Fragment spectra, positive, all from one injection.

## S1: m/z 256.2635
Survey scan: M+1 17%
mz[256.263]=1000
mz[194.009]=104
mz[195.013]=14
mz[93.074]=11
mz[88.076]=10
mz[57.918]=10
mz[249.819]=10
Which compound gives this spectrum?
Tentative composition C16H34NO+. Possibly formed in the source. Retention time: 28.4 min. Energy setting: 21.

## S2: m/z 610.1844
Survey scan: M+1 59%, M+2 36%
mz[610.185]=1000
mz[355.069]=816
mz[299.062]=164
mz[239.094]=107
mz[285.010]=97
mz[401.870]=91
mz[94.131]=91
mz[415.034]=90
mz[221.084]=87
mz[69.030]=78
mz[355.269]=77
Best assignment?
Reads as siloxane background ion. Retention time: 28.4 min. Energy setting: 21.

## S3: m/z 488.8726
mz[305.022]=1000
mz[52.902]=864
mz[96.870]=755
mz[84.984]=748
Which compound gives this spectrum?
Reads as inorganic or metal-containing ion. Retention time: 28.4 min. Energy setting: 21.

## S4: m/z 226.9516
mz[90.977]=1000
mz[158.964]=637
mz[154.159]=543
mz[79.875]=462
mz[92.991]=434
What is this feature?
Reads as inorganic or metal-containing ion. The spectrum may be mixed. Retention time: 28.4 min. Energy setting: 21.

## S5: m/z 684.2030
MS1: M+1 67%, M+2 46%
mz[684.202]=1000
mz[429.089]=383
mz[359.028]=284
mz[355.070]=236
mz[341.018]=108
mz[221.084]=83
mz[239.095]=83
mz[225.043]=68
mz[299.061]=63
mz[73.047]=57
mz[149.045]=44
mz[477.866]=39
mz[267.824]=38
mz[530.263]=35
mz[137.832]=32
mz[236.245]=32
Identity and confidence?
Reads as siloxane background ion. Retention time: 28.4 min. Energy setting: 21.

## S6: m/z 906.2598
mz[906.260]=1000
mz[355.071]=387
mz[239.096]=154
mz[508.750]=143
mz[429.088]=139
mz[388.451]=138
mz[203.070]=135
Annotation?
Reads as siloxane background ion. This scan alone may not settle the call. Retention time: 28.4 min. Energy setting: 21.

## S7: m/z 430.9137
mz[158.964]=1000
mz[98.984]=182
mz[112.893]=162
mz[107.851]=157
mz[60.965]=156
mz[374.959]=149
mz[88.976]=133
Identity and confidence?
Reads as inorganic or metal-containing ion. The spectrum may be mixed. Retention time: 28.4 min. Energy setting: 21.

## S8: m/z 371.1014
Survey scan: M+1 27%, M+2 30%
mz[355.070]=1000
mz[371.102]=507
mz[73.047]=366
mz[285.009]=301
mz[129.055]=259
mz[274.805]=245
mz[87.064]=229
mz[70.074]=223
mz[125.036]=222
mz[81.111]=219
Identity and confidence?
Reads as siloxane background ion. Retention time: 28.4 min. Energy setting: 21.

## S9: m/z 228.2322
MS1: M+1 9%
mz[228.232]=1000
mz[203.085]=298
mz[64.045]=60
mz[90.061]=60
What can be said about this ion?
Tentative composition C14H30NO+. This scan alone may not settle the call. Retention time: 28.4 min. Energy setting: 21.

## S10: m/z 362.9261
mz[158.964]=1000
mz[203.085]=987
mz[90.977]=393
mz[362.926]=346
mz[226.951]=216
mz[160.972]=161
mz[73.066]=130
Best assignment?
Likely salt cluster ion: C5H5O10Na6+. Retention time: 28.4 min. Energy setting: 21.

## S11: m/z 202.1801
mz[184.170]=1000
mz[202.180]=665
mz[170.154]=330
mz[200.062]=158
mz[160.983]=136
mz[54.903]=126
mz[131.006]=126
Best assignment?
C11H24NO2+; most likely C11H23NO2 as [M+H]+. No structure assigned. Retention time: 28.4 min. Energy setting: 21.
Assigned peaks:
202.180 = C11H24NO2+ (precursor)
184.170 = C11H22NO+ (loss of H2O)
170.154 = C10H20NO+ (loss of CH4O)
Candidates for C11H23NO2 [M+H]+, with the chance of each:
11-aminoundecanoicacid, NCCCCCCCCCCC(=O)O 0.14
something else 0.86

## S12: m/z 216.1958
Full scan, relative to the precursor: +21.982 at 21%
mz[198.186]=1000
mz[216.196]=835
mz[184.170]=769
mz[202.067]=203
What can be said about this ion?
C12H26NO2+; most likely C12H25NO2 as [M+H]+. No structure assigned. Retention time: 28.4 min. Energy setting: 21.
Assigned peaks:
216.196 = C12H26NO2+ (precursor)
198.186 = C12H24NO+ (loss of H2O)
184.170 = C11H22NO+ (loss of CH4O)

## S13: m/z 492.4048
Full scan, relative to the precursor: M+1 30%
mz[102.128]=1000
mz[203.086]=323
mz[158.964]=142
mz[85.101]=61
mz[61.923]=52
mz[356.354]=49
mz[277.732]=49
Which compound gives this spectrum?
[M+H]+ of C30H53NO4; probably CCCCCCNC(=O)CCC(C)C1CCC2C3C(O)CC4CC(O)CCC4(C)C3CC(O)C12C or a near isomer. Retention time: 28.4 min. Energy setting: 21.
Assigned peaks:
102.128 = C6H16N+
85.101 = C6H13+
Candidates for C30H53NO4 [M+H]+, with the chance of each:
CCCCCCNC(=O)CCC(C)C1CCC2C3C(O)CC4CC(O)CCC4(C)C3CC(O)C12C 0.25
CCCCCCNC(=O)CCC(C)C1CCC2C3C(O)C(O)C4CC(O)CCC4(C)C3CCC12C (in silico) 0.07
something else 0.68

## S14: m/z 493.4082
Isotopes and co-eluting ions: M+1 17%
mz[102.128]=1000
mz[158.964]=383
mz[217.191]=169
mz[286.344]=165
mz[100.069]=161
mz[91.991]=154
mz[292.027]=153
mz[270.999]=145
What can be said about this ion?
Tentative composition C30H54NO4+. The selected precursor is its M+1 isotope peak. Retention time: 28.4 min. Energy setting: 21.

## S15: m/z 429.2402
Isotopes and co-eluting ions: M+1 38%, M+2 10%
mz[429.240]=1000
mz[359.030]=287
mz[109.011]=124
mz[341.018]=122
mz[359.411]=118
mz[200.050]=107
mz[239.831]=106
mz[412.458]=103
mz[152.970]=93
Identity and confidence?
Reads as siloxane background ion. This scan alone may not settle the call. Retention time: 28.4 min. Energy setting: 21.

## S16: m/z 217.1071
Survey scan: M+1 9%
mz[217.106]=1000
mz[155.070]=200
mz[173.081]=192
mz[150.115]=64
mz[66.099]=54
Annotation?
Tentative composition C10H17O5+. This scan alone may not settle the call. Retention time: 28.4 min. Energy setting: 21.
Assigned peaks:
217.106 = C10H17O5+ (precursor)
173.081 = C8H13O4+ (loss of C2H4O)
155.070 = C8H11O3+ (loss of C2H6O2)
Candidates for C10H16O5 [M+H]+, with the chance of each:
Lactone G (AA-DEG), O=C1CCCCC(=O)OCCOCCO1 0.10
something else 0.90

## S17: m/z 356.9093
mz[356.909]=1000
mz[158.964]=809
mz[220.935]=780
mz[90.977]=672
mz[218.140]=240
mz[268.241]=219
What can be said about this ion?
Reads as inorganic or metal-containing ion. Retention time: 28.4 min. Energy setting: 21.

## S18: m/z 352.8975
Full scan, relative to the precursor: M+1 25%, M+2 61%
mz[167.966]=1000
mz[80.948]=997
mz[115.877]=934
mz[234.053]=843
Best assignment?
Reads as inorganic or metal-containing ion. Retention time: 28.4 min. Energy setting: 21.

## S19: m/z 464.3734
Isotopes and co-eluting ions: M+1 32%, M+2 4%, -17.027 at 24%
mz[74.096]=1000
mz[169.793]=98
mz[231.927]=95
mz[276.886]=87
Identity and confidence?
Tentative composition C28H50NO4+. Retention time: 28.4 min. Energy setting: 21.
Assigned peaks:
74.096 = C4H12N+

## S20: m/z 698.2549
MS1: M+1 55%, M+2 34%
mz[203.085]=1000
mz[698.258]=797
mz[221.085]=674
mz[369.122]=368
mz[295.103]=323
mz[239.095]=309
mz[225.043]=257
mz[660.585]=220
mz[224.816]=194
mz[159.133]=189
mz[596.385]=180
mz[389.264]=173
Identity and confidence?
Reads as siloxane background ion. This scan alone may not settle the call. Retention time: 28.4 min. Energy setting: 21.

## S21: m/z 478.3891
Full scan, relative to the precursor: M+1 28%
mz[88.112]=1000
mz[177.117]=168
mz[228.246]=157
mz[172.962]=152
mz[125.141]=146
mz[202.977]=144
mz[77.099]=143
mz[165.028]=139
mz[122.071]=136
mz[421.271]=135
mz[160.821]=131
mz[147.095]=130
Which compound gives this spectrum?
Tentative composition C29H52NO4+. Some main peaks are unassigned, so the spectrum may be mixed. Retention time: 28.5 min. Energy setting: 21.

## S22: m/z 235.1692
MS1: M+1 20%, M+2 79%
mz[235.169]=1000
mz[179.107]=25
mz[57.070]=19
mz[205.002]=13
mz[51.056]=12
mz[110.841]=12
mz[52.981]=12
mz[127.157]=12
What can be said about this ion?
C15H23O2+; most likely C15H22O2 as [M+H]+. No structure assigned. Retention time: 28.5 min. Energy setting: 21.

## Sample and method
Organism: Homo sapiens; human cytomegalovirus
MS platform: Thermo Orbitrap Exploris 240
This injection: treatment: HCMV infection with phosphonoacetic acid; strain: primary human foreskin fibroblasts (HFF); time: 72 hours post infection; method: positive mode, reversed phase C18; dose: 100 ug/mL; material: cultured primary fibroblast cells
Data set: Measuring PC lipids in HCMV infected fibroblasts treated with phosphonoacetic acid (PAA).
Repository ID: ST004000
